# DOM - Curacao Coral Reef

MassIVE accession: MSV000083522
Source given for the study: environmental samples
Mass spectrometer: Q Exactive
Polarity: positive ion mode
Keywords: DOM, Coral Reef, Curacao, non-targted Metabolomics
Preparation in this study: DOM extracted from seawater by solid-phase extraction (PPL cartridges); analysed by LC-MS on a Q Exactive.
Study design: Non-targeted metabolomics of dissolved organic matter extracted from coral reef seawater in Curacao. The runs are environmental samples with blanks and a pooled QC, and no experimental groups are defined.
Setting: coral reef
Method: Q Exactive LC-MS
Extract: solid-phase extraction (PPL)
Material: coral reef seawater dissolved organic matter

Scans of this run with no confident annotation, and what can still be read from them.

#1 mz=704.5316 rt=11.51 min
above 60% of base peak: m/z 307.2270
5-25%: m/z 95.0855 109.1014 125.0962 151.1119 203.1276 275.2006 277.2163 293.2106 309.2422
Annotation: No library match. Ranked ion formulas (unconfirmed): C38H74NO10+, score 0.82. If C38H74NO10+: assigned ions: 309.2422 C19H33O3+, 307.2270 C19H31O3+, 293.2106 C18H29O3+, 277.2163 C18H29O2+, 275.2006 C18H27O2+, 203.1276 C10H19O4+, 151.1119 C10H15O+, 125.0962 C8H13O+, 109.1014 C8H13+, 95.0855 C7H11+.

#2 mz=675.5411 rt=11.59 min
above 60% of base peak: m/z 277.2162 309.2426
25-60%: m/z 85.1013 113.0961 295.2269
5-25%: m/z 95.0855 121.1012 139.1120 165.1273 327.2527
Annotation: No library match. Ranked ion formulas (unconfirmed): C38H75O9+, score 0.87. If right, neutral C38H74O9, [M+H]+. If C38H75O9+: main product ions: 327.2527 C19H35O4+, 309.2426 C19H33O3+, 295.2269 C18H31O3+, 277.2162 C18H29O2+, 165.1273 C11H17O+, 139.1120 C9H15O+, 121.1012 C9H13+, 113.0961 C7H13O+, 95.0855 C7H11+, 85.1013 C6H13+.

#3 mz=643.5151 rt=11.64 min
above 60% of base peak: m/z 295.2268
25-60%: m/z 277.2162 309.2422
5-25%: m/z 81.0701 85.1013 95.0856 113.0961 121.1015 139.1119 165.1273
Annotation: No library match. Ranked ion formulas (unconfirmed): C37H71O8+, score 0.87. If right, neutral C37H70O8, [M+H]+. If C37H71O8+: assigned ions: 309.2422 C19H33O3+, 295.2268 C18H31O3+, 277.2162 C18H29O2+, 165.1273 C11H17O+, 139.1119 C9H15O+, 121.1015 C9H13+, 113.0961 C7H13O+, 95.0856 C7H11+, 85.1013 C6H13+, 81.0701 C6H9+.
